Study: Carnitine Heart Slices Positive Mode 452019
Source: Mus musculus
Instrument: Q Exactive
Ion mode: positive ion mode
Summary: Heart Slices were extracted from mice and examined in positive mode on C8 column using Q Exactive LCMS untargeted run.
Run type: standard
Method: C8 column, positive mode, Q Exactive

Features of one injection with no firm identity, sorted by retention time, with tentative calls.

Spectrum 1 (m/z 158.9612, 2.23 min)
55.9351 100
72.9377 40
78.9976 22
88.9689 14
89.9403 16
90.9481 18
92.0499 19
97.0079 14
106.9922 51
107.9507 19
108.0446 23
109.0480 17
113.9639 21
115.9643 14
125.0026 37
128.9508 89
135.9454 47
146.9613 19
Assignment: Likely inorganic or metal-containing ion.

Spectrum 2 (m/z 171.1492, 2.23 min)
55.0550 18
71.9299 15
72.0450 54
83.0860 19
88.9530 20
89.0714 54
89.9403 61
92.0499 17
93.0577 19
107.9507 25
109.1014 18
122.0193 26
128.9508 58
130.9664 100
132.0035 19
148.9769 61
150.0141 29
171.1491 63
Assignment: Best ion formula, uncertain: C9H19N2O+. A better scan would help confirm this. Much of the strong signal is not assigned to this ion.

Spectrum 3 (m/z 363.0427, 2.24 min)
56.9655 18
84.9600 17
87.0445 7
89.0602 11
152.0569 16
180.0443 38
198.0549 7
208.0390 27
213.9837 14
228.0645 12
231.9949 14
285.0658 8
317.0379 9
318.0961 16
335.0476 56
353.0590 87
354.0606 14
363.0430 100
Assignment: Losses from the precursor: CO to 335.0476, CH2O2 to 317.0379. Fragments with one fitting formula: 89.0602 C4H9O2+, 87.0445 C4H7O2+. No confident formula. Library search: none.

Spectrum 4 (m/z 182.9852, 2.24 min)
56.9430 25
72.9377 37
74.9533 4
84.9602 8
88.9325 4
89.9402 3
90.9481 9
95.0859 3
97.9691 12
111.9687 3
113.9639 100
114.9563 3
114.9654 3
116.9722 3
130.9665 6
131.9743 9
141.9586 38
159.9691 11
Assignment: Likely inorganic or metal-containing ion.

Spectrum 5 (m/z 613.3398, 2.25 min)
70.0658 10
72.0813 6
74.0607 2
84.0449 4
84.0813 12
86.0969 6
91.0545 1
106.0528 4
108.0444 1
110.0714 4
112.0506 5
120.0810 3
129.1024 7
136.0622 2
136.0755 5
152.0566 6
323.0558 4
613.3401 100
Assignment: Fragments with one fitting formula: 136.0755 C8H10NO+, 136.0622 C5H6N5+, 129.1024 C6H13N2O+, 120.0810 C8H10N+, 112.0506 C4H6N3O+, 110.0714 C5H8N3+, 108.0444 C6H6NO+, 91.0545 C7H7+, 86.0969 C5H12N+, 84.0813 C5H10N+, 84.0449 C4H6NO+, 72.0813 C4H10N+. Possible markers: 136.0755 (tyrosine immonium), 120.0810 (phenylalanine immonium), 110.0714 (histidine immonium). No confident formula. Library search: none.

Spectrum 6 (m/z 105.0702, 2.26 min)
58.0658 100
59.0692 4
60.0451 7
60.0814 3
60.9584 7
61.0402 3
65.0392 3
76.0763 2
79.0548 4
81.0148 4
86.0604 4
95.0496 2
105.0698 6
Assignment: Ion formula C8H9+; adduct and structure open. A better scan would help confirm this. Much of the strong signal is not assigned to this ion.

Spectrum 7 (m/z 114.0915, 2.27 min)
55.0549 1 C4H7+
67.0549 2 C5H7+
68.0501 3 C4H6N+
69.0341 10 C4H5O+
69.0705 11 C5H9+
70.0294 2 C3H4NO+
70.0657 4 C4H8N+
71.0497 1 C4H7O+
72.9377 28
73.0473 2
79.0548 9 C6H7+
86.0605 1 C4H8NO+
89.0023 3
90.9482 5
91.0576 2
96.0812 6 C6H10N+
97.0653 4 C6H9O+
114.0915 100 C6H12NO+ (precursor)
Assignment: Ion C6H12NO+, likely [M+H]+ of C6H11NO; structure open.
Ranked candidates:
- Caprolactam, OC1=NCCCCC1 as [M+H]+: 0.38
- Aminocaproic acid, NCCCCCC(=O)O as [M+H-H2O]+: 0.15
- none of these: 0.47

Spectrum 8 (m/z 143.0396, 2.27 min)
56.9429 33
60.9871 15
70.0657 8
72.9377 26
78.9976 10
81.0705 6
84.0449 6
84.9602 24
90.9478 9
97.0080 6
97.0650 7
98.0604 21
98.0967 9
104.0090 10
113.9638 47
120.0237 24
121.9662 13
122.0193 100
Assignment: Likely inorganic or metal-containing ion. A better scan would help confirm this.

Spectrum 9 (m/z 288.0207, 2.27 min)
65.0392 10 C5H5+
68.0501 11 C4H6N+
92.0498 47 C6H6N+
93.0531 6
108.0446 75 C6H6NO+
109.0479 9
110.0601 6 C6H8NO+
132.0137 6
156.0112 100 C6H6NO2S+
157.0148 15
158.0066 17
286.0231 4
288.0199 4 C10H11ClN3O3S+ (precursor)
Assignment: Tentatively Cc1onc(NS(=O)(=O)c2ccc(N)cc2)c1Cl (C10H10ClN3O3S, [M+H]+).
Ranked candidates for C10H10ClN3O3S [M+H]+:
- Cc1onc(NS(=O)(=O)c2ccc(N)cc2)c1Cl: 0.67
- none of these: 0.33

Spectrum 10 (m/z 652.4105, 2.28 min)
70.0657 10
72.0813 5
84.0449 5
84.0813 15
86.0968 15
87.0445 17 C4H7O2+
89.0601 100 C4H9O2+ (*CCOCCO)
106.0529 7
108.0446 5
120.0809 10
129.1023 10
131.0703 5 C6H11O3+
133.0859 62 C6H13O3+ (*CCOCCOCCO)
136.0759 7
156.0116 5
177.1121 23 C8H17O4+ (*CCOCCOCCOCCO)
221.1380 5 C10H21O5+ (*CCOCCOCCOCCOCCO)
635.3826 4
Assignment: Likely HO-PEG14-OH, OCCOCCOCCOCCOCCOCCOCCOCCOCCOCCOCCOCCOCCOCCO (C28H58O15, [M+NH4]+).
Ranked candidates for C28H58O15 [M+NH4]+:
- HO-PEG14-OH, OCCOCCOCCOCCOCCOCCOCCOCCOCCOCCOCCOCCOCCOCCO: 0.80
- none of these: 0.20

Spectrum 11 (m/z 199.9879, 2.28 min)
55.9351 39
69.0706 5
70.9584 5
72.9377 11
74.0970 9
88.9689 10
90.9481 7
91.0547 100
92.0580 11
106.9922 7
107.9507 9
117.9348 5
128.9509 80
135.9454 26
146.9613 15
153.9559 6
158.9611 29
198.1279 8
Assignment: Reads as iron adduct ion (FeC5H8N2O3+).

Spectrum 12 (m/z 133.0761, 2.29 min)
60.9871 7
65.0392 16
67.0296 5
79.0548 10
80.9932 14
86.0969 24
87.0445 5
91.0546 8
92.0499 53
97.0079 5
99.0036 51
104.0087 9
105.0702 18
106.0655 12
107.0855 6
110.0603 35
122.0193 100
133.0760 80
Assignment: Best ion formula, uncertain: C8H9N2+. This spectrum alone may not be enough to confirm it. Much of the strong signal is not assigned to this ion.

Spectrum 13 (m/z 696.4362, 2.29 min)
70.0658 28
72.0814 17
84.0449 14
84.0812 38
86.0970 24
87.0445 23 C4H7O2+
89.0602 100 C4H9O2+
102.0550 6
110.0716 17
112.0506 7
120.0810 18
129.1023 26
131.0699 6 C6H11O3+
133.0859 55 C6H13O3+
136.0756 13
175.0963 6 C8H15O4+
177.1120 22 C8H17O4+
221.1376 5 C10H21O5+
Assignment: Best ion formula, uncertain: C30H66NO16+.

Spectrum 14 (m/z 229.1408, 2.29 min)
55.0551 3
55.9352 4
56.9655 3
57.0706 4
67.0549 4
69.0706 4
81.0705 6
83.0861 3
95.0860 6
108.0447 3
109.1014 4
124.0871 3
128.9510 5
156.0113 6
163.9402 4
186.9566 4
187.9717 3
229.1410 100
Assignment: Fragments with one fitting formula: 124.0871 C6H10N3+. No confident formula. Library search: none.

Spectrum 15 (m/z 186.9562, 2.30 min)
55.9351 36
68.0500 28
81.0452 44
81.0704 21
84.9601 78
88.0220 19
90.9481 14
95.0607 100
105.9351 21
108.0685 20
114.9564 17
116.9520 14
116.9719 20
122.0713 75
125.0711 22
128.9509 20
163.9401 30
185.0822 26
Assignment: Likely inorganic or metal-containing ion. A better scan would help confirm this.

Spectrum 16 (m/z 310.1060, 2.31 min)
58.0659 5 C3H8N+
92.0499 3
108.0447 6 C6H6NO+
116.0279 3
121.0288 7 C7H5O2+
156.0110 6
167.0338 3
182.0598 10 C12H8NO+
210.0550 25 C13H8NO2+
210.0909 17 C14H12NO+
211.0583 3
238.0860 68 C15H12NO2+
239.0894 12
271.0310 5
274.0912 8
282.0756 35 C16H12NO4+
283.0800 6
310.1063 100 C18H16NO4+ (precursor)
Assignment: Best ion formula, uncertain: C18H16NO4+.

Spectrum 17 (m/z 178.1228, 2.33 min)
55.9351 12
56.9655 29
58.0658 28 C3H8N+
58.9957 6
81.0704 7 C6H9+
84.9601 10
88.0219 9
91.0546 49 C7H7+
93.0703 5 C7H9+
95.0861 6 C7H11+
97.9918 11
105.0702 6 C8H9+
119.0493 68 C8H7O+
128.9509 21
133.1014 5 C10H13+
135.9451 8
155.9749 8
178.1225 100 C11H16NO+ (precursor)
Assignment: Ion C11H16NO+, likely [M+H]+ of C11H15NO; structure open.

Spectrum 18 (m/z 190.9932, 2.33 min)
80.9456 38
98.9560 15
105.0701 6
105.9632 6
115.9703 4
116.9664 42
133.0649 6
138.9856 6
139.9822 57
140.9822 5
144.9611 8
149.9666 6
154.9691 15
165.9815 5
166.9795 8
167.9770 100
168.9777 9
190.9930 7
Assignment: Likely inorganic or metal-containing ion.

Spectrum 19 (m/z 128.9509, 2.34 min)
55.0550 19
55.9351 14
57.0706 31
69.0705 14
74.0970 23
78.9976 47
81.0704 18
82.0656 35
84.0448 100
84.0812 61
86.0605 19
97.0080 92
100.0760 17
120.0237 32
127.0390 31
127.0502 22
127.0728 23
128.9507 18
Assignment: No confident formula. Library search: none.

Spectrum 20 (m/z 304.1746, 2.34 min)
58.0658 16
69.0341 12 C4H5O+ (*C(=O)C(=C)C)
108.0444 2
113.0599 100 C6H9O2+ (*CCOC(=O)C(=C)C)
114.0632 6
146.0688 6
156.0111 2
168.9900 3
215.1267 2
228.0199 4
Assignment: Likely C=C(C)C(=O)OCCOCCOCCOC(=O)C(=C)C (C14H22O6, [M+NH4]+). Class: Carboxylic acids and derivatives.
Ranked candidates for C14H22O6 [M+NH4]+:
- C=C(C)C(=O)OCCOCCOCCOC(=O)C(=C)C: 0.72
- none of these: 0.28

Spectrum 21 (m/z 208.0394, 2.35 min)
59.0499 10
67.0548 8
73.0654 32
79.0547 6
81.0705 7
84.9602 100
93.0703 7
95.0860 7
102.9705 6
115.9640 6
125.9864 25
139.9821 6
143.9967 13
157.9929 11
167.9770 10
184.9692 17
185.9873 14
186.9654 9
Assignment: No confident formula. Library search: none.

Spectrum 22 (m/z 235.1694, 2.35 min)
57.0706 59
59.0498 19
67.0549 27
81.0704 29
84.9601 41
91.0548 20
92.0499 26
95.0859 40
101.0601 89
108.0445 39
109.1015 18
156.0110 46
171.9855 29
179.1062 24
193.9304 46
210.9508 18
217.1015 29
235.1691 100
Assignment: Ion C15H23O2+, likely [M+H]+ of C15H22O2; structure open.

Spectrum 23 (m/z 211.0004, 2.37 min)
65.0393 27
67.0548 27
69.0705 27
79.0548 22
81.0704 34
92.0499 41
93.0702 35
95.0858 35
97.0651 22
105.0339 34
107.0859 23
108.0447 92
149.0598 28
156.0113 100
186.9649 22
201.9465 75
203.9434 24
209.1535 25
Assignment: No confident formula. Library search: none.

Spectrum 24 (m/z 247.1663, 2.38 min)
55.0551 3
69.0706 14 C5H9+
69.9310 5
79.0547 7 C6H7+
81.0705 7 C6H9+
91.0546 5 C7H7+
93.0704 6 C7H9+
95.0860 7 C7H11+
105.0700 3
107.0857 7 C8H11+
115.0753 10
119.0856 3
121.1015 7
124.0870 100 C6H10N3+
125.0904 6
148.0867 6 C8H10N3+
224.9277 3
247.1676 7 C12H19N6+ (precursor)
Assignment: Best ion formula, uncertain: C12H19N6+.

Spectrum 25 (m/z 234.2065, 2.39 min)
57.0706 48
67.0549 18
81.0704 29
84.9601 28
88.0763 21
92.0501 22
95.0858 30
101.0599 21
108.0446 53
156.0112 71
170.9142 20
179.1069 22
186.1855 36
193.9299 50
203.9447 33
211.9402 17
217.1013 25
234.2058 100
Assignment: Best ion formula, uncertain: C12H28NO3+. Another ion of the same compound would help confirm this.
